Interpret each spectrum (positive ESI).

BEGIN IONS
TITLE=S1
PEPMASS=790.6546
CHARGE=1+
602.5227 13
601.5193 45 C39H69O4+
494.3919 14
493.3888 84 C30H53O5+
492.3769 13
491.3732 75 C30H51O5+
265.2523 8 C18H33O+
263.2380 8 C18H31O+
173.1173 26 C9H17O3+
155.1069 7 C9H15O2+
149.1324 6 C11H17+
135.1171 15 C10H15+
123.1167 13 C9H15+
121.1013 20 C9H13+
119.0856 11 C9H11+
109.1012 100 C8H13+
107.0855 11 C8H11+
97.1013 15 C7H13+
95.0855 43 C7H11+
93.0699 13 C7H9+
91.0542 7 C7H7+
83.0855 26 C6H11+
81.0700 48 C6H9+
79.0543 8 C6H7+
69.0700 22 C5H9+
67.0544 73 C5H7+
57.0702 7 C4H9+
55.0546 11 C4H7+
END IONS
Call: Ion C48H88NO7+, likely [M+NH4]+ of C48H84O7; structure open. Likely class: Glycerolipids. Confidence 0.96. RT = 11.0 min

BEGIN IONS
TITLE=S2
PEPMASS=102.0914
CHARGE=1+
102.0914 67 precursor
85.0648 3
85.0285 8
84.0808 23 C5H10N+ (H2O lost)
74.0964 17 C4H12N+ (CO lost)
74.0601 4
72.0808 7 C4H10N+ (CH2O lost)
60.0640 5
60.0447 10 C2H6NO+ (C3H6 lost)
59.0607 100
58.0654 23 C3H8N+ (C2H4O lost)
58.0290 4 C2H4NO+ (C3H8 lost)
57.0702 24 C4H9+ (CH3NO lost)
56.0498 36 C3H6N+ (C2H6O lost)
END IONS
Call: The ion is C5H12NO+. Confidence 1.00. RT = 11.1 min

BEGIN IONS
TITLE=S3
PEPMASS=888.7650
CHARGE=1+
853.7245 8
611.2613 6
610.2596 6
597.4866 11
575.5033 8 C37H67O4+
573.4877 8 C37H65O4+
313.2740 6 C19H37O3+
279.1785 9
278.1751 100 C16H24NO3+
261.2216 13 C18H29O+
243.2107 6 C18H27+
163.1483 4 C12H19+
149.1326 5 C11H17+
140.0343 5
135.1169 6 C10H15+
133.1013 4 C10H13+
123.1169 4 C9H15+
121.1012 7 C9H13+
109.1013 9 C8H13+
107.0855 6 C8H11+
95.0856 16 C7H11+
93.0699 8 C7H9+
83.0855 6 C6H11+
81.0699 18 C6H9+
79.0543 5 C6H7+
71.0857 7 C5H11+
69.0701 5 C5H9+
67.0544 10 C5H7+
END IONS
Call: The ion is C55H102NO7+. This scan alone may not settle the call. Confidence 0.95. RT = 11.1 min

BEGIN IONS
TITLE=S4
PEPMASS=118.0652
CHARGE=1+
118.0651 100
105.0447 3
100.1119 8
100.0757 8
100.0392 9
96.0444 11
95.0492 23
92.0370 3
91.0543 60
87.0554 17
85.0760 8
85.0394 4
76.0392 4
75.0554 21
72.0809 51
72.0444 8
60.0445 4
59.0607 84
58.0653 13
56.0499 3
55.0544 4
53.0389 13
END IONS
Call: Best ion formula, uncertain: C8H8N+. RT = 11.0 min

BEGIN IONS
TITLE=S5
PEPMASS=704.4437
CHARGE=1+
704.4448 100 precursor
663.4559 2
608.2511 2
607.3931 3 C31H56N2NaO8+ (C5H7NO lost)
577.3456 8 C29H50N2NaO8+
551.3300 3 C27H48N2NaO8+
495.2669 7 C23H40N2NaO8+
460.9946 2
439.2044 3 C19H32N2NaO8+
351.1967 2
350.1945 23 C17H29NNaO5+
334.9695 2
232.1314 3 C12H19NNaO2+
210.1487 2 C12H20NO2+
152.9439 2
125.1113 2
80.9867 2
51.0708 1
END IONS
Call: [M+Na]+ of C36H63N3O9; a weak lead is Enniatin A2, CCC(C)C1C(=O)OC(C(C)C)C(=O)N(C)C(C(C)CC)C(=O)OC(C(C)C)C(=O)N(C)C(CC(C)C)C(=O)OC(C(C)C)C(=O)N1C or something close to it. Likely class: Peptidomimetics. Confidence 0.52. RT = 11.0 min.
Candidates for C36H63N3O9 [M+Na]+, with the chance of each: 22% Enniatin A, CCC(C)C1C(=O)OC(C(C)C)C(=O)N(C)C(C(C)CC)C(=O)OC(C(C)C)C(=O)N(C)C(C(C)CC)C(=O)OC(C(C)C)C(=O)N1C; 7% Enniatin A2, CCC(C)C1C(=O)OC(C(C)C)C(=O)N(C)C(C(C)CC)C(=O)OC(C(C)C)C(=O)N(C)C(CC(C)C)C(=O)OC(C(C)C)C(=O)N1C; 5% Enniatin C, CC(C)CC1C(=O)OC(C(C)C)C(=O)N(C)C(CC(C)C)C(=O)OC(C(C)C)C(=O)N(C)C(CC(C)C)C(=O)OC(C(C)C)C(=O)N1C; 3% CCCCC1C(=O)OC(C(C)C)C(=O)N(C)C(C(C)CC)C(=O)OC(C(C)C)C(=O)N(C)C(C(C)CC)C(=O)OC(C(C)C)C(=O)N1C (in silico); 63% not listed

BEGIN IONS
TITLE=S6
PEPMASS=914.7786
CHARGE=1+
843.4503 8
597.4865 4 C39H65O4+
526.2427 5
504.2303 4
503.2265 9
502.2227 7
486.2204 7
485.2175 11
484.2126 8
414.1635 5
413.1600 8
412.1562 6
339.2889 4 C21H39O3+
309.2782 4 C20H37O2+
279.1784 9
278.1751 100 C16H24NO3+
261.2215 5 C18H29O+
140.0341 5
135.1169 4 C10H15+
121.1012 6 C9H13+
109.1012 6 C8H13+
107.0855 4 C8H11+
95.0856 10 C7H11+
93.0700 6 C7H9+
83.0855 5 C6H11+
81.0699 11 C6H9+
69.0700 5 C5H9+
67.0544 8 C5H7+
END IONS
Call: The ion is C57H104NO7+. This scan alone may not settle the call. Confidence 0.93. RT = 11.1 min

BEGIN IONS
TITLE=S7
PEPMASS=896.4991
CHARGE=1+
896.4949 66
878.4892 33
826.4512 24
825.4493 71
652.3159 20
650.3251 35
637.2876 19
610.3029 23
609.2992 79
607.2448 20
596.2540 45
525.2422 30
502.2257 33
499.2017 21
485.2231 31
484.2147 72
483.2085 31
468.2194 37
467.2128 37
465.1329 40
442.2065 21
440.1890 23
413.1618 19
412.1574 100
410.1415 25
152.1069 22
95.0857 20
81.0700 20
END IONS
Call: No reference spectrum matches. No confident formula. Losses from the precursor: H2O to 878.4892. By mass alone: 152.1069 C9H14NO+, 95.0857 C7H11+, 81.0700 C6H9+. RT = 11.0 min

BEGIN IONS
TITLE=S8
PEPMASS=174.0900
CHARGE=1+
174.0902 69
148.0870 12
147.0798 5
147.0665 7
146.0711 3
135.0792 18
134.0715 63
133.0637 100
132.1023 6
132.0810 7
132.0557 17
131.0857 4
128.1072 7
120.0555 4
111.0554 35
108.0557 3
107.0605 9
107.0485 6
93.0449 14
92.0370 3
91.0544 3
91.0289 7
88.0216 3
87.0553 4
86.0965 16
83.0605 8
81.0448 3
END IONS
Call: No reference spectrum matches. No confident formula. By mass alone: 147.0665 C7H7N4+, 134.0715 C7H8N3+, 132.0810 C9H10N+, 132.0557 C7H6N3+, 107.0605 C6H7N2+, 86.0965 C5H12N+. Often a marker: 86.0965 (leucine or isoleucine immonium); isomers are possible. RT = 11.1 min

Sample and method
Acquired on: Q Exactive
Sample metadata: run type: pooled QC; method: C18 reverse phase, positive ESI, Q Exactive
Study: Chemical and Genetic Fungal Diversity
MassIVE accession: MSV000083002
